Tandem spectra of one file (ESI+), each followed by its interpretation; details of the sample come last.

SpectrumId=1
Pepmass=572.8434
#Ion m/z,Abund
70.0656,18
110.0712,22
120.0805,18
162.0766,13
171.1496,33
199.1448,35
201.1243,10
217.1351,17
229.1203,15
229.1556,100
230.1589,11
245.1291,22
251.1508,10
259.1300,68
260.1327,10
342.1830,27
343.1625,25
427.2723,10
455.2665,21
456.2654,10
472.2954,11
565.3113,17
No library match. Formula: undetermined. By mass alone: 171.1496 C9H19N2O+, 70.0656 C4H8N+. Commonly read as 70.0656 (proline immonium), though other structures fit. RT 4.2 min.

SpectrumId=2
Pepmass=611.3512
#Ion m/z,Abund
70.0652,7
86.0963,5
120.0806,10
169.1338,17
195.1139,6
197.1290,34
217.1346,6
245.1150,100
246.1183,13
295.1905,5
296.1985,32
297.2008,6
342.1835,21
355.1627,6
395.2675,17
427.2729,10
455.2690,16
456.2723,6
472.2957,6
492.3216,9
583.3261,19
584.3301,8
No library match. Formula: undetermined. By mass alone: 169.1338 C9H17N2O+, 86.0963 C5H12N+, 70.0652 C4H8N+. RT 4.2 min.

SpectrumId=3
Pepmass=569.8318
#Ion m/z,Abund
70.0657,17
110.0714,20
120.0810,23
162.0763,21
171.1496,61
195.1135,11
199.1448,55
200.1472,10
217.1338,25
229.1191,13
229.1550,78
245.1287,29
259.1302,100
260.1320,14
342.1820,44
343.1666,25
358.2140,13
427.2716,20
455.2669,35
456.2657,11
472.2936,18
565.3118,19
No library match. Formula: undetermined. By mass alone: 171.1496 C9H19N2O+, 70.0657 C4H8N+. Commonly read as 70.0657 (proline immonium), though other structures fit. RT 4.2 min.

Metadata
Organism: Mus musculus
MS platform: impact
Run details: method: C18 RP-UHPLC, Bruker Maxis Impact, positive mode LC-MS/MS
